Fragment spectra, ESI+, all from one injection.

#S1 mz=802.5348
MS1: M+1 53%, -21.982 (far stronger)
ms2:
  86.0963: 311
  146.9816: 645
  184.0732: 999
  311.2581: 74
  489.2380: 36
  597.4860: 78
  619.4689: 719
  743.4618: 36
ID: Tentative composition C44H78NNaO8P+. (p = 0.87). It comes off at 14.7 min. Energy setting: 27.5.
Peaks: 86.0963: C5H12N+ | 146.9816: C2H5NaO4P+ | 311.2581: C19H35O3+

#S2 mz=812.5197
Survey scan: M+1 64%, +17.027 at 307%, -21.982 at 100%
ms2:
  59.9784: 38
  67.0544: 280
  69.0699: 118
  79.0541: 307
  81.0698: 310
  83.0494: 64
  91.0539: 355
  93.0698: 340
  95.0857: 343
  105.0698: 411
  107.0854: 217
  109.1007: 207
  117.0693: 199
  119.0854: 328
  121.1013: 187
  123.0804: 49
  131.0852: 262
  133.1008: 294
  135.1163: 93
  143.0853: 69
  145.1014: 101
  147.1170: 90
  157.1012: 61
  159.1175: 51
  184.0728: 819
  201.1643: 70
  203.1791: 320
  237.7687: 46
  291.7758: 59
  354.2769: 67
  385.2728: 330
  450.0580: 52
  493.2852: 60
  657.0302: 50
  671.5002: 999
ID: The ion is C47H75NO8P+. Likely class: Glycerophospholipids. (p = 1.00). It comes off at 14.7 min. Energy setting: 27.5.
Peaks: 67.0544: C5H7+ | 69.0699: C5H9+ | 79.0541: C6H7+ | 81.0698: C6H9+ | 83.0494: C5H7O+ | 91.0539: C7H7+ | 93.0698: C7H9+ | 95.0857: C7H11+ | 105.0698: C8H9+ | 107.0854: C8H11+ | 109.1007: C8H13+ | 117.0693: C9H9+ | 119.0854: C9H11+ | 121.1013: C9H13+ | 123.0804: C8H11O+ | 131.0852: C10H11+ | 133.1008: C10H13+ | 135.1163: C10H15+ | 143.0853: C11H11+ | 145.1014: C11H13+ | 147.1170: C11H15+ | 157.1012: C12H13+ | 159.1175: C12H15+ | 201.1643: C15H21+ | 203.1791: C15H23+ | 354.2769: C17H41NO4P+ | 385.2728: C25H37O3+ | 493.2852: C31H42O3P+

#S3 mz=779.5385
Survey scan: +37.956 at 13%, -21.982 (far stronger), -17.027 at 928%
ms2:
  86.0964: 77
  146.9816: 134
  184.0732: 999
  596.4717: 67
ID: The ion is C42H78NNaO8P+. Likely class: Glycerophospholipids. What was isolated is the M+1 isotope of that ion. (p = 0.92). It comes off at 14.8 min. Energy setting: 27.5.

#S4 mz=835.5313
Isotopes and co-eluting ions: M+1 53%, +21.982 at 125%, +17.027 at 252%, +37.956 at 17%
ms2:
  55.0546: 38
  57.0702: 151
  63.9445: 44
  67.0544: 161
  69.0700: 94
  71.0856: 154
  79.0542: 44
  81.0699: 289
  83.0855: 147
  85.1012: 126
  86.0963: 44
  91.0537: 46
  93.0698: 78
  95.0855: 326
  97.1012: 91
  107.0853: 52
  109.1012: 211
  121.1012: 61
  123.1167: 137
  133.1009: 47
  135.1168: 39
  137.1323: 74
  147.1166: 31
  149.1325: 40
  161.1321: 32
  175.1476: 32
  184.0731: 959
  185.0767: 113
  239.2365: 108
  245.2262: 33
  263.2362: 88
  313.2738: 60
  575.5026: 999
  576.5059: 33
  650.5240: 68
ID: Low-mass fragments fit 137.1323 C10H17+, 123.1167 C9H15+, 121.1012 C9H13+, 109.1012 C8H13+, 107.0853 C8H11+, 97.1012 C7H13+, 95.0855 C7H11+, 93.0698 C7H9+, 85.1012 C6H13+, 83.0855 C6H11+, 81.0699 C6H9+, 71.0856 C5H11+, 69.0700 C5H9+, 67.0544 C5H7+, 57.0702 C4H9+. It comes off at 14.8 min. Energy setting: 27.5.

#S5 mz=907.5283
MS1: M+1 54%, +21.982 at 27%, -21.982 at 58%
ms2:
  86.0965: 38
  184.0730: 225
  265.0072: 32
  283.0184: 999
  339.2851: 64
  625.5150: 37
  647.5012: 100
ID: Tentative composition C47H81NaO13P+. (p = 0.67). It comes off at 14.8 min. Energy setting: 27.5.
Peaks: 283.0184: C6H13NaO9P+

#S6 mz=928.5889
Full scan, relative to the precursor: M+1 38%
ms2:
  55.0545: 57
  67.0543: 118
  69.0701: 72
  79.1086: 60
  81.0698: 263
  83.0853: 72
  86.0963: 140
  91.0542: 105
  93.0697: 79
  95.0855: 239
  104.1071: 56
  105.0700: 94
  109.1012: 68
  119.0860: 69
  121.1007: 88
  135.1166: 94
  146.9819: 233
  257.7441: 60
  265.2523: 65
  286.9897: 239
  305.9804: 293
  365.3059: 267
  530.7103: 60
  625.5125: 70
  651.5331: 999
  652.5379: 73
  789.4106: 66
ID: Tentative composition C49H87NO13P+. (p = 0.84). It comes off at 14.8 min. Energy setting: 27.5.
Peaks: 55.0545: C4H7+ | 67.0543: C5H7+ | 69.0701: C5H9+ | 81.0698: C6H9+ | 83.0853: C6H11+ | 91.0542: C7H7+ | 93.0697: C7H9+ | 95.0855: C7H11+ | 105.0700: C8H9+ | 109.1012: C8H13+ | 119.0860: C9H11+ | 121.1007: C9H13+ | 135.1166: C10H15+ | 265.2523: C18H33O+ | 365.3059: C23H41O3+

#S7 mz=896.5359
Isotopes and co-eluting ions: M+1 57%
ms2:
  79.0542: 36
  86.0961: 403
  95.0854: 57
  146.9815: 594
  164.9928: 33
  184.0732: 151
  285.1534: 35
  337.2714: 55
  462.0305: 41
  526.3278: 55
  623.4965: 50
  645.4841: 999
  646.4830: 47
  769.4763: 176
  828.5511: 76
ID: Low-mass fragments fit 95.0854 C7H11+, 86.0961 C5H12N+. It comes off at 14.8 min. Energy setting: 27.5.

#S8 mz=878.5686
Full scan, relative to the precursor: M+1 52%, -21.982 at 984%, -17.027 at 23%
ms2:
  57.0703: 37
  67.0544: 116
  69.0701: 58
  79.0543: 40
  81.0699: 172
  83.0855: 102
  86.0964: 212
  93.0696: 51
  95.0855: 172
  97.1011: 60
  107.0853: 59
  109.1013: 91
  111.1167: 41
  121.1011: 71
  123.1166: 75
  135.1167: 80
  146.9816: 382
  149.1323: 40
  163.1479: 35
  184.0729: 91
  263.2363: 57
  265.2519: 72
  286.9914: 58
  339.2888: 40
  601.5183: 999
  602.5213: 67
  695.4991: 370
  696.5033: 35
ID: Probably PC 42:9, C50H82NO8P, as [M+Na]+. This ion alone may not settle the call. (p = 0.79). It comes off at 14.8 min. Energy setting: 27.5.
Peaks: 67.0544: C5H7+ | 69.0701: C5H9+ | 81.0699: C6H9+ | 83.0855: C6H11+ | 86.0964: C5H12N+ | 93.0696: C7H9+ | 95.0855: C7H11+ | 97.1011: C7H13+ | 107.0853: C8H11+ | 109.1013: C8H13+ | 111.1167: C8H15+ | 121.1011: C9H13+ | 123.1166: C9H15+ | 135.1167: C10H15+ | 146.9816: C2H5NaO4P+ | 149.1323: C11H17+ | 263.2363: C18H31O+ | 265.2519: C18H33O+ | 286.9914: C8H9NaO8P+

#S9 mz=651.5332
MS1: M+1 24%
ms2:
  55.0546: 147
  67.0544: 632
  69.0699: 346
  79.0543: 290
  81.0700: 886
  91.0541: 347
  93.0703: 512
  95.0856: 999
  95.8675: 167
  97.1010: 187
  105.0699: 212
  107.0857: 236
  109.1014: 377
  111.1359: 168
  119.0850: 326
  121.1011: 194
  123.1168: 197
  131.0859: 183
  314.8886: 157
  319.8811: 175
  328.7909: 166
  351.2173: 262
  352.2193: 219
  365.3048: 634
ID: Formula candidates: C43H71O4+ (88% of fragment height). Under C43H71O4+: main product ions: 365.3048 C23H41O3+, 131.0859 C10H11+, 123.1168 C9H15+, 121.1011 C9H13+, 119.0850 C9H11+, 109.1014 C8H13+, 107.0857 C8H11+, 105.0699 C8H9+, 97.1010 C7H13+, 95.0856 C7H11+, 93.0703 C7H9+, 91.0541 C7H7+, 81.0700 C6H9+, 79.0543 C6H7+, 69.0699 C5H9+, 67.0544 C5H7+, 55.0546 C4H7+. It comes off at 14.8 min. Energy setting: 27.5.

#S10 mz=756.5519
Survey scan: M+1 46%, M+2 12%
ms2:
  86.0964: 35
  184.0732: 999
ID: Likely formula C42H78NO8P ([M+H]+, ion C42H79NO8P+). (p = 0.93). It comes off at 14.9 min. Energy setting: 27.5.

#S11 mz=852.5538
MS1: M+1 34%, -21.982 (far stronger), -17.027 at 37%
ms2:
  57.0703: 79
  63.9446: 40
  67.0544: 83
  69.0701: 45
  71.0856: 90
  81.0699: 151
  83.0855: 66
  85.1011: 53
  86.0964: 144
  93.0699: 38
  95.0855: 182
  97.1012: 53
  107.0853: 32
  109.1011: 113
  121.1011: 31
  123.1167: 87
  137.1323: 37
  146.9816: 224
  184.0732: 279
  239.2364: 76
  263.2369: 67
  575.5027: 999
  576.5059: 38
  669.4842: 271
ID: The ion is C43H83NO13P+. Likely class: Glycerophospholipids. A better scan would help confirm this. (p = 0.93). It comes off at 14.9 min. Energy setting: 27.5.
Peaks: 57.0703: C4H9+ | 67.0544: C5H7+ | 69.0701: C5H9+ | 71.0856: C5H11+ | 81.0699: C6H9+ | 83.0855: C6H11+ | 85.1011: C6H13+ | 95.0855: C7H11+ | 97.1012: C7H13+ | 109.1011: C8H13+ | 123.1167: C9H15+ | 239.2364: C16H31O+ | 263.2369: C18H31O+ | 575.5027: C37H67O4+ | 669.4842: C38H70O7P+

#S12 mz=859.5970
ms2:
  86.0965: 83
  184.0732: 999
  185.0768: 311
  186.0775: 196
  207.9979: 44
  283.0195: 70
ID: Tentative composition C49H84N2O8P+. This ion alone may not settle the call. (p = 0.50). It comes off at 14.9 min. Energy setting: 27.5.
Peaks: 86.0965: C5H12N+

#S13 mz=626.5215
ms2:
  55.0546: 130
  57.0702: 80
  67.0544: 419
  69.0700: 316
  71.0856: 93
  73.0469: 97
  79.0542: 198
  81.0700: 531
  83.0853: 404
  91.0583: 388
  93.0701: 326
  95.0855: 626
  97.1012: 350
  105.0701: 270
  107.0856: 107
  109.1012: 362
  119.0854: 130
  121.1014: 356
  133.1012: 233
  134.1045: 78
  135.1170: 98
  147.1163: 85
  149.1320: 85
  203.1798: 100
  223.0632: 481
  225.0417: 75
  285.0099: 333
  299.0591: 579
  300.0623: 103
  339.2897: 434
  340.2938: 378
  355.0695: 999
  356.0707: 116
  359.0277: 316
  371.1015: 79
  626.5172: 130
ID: The ion is C41H69O4+. Likely class: Glycerolipids. What was isolated is the M+1 isotope of that ion. (p = 0.96). It comes off at 14.9 min. Energy setting: 27.5.

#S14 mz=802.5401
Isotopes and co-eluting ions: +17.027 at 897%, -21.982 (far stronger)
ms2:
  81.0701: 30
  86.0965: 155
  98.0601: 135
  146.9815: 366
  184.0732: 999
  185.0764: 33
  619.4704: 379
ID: Low-mass fragments fit 98.0601 C5H8NO+, 86.0965 C5H12N+. It comes off at 14.9 min. Energy setting: 27.5.

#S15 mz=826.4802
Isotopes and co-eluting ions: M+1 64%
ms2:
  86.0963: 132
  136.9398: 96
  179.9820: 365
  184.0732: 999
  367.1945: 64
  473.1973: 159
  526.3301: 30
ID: A weak lead: PE 40:8, C45H74NO8P, [M+K]+. This ion alone may not settle the call. (p = 0.54). It comes off at 15.0 min. Energy setting: 27.5.
Peaks: 86.0963: C5H12N+ | 179.9820: C2H8KNO4P+

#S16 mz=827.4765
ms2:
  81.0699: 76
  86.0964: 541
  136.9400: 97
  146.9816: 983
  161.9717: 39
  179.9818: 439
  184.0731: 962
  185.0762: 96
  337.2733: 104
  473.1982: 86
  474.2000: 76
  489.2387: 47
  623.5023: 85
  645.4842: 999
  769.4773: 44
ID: Low-mass fragments fit 86.0964 C5H12N+, 81.0699 C6H9+. It comes off at 15.0 min. Energy setting: 27.5.

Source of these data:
Mass spectrometer: Thermo Q Exactive Orbitrap
Run details: method: positive mode; run type: pooled QC; chromatography: Reversed phase; Imtakt Cadenza CD-C18 (150 x 2.1mm, 3um); sample source: Heart; treatment: High Fat Diet; material: Heart
Project: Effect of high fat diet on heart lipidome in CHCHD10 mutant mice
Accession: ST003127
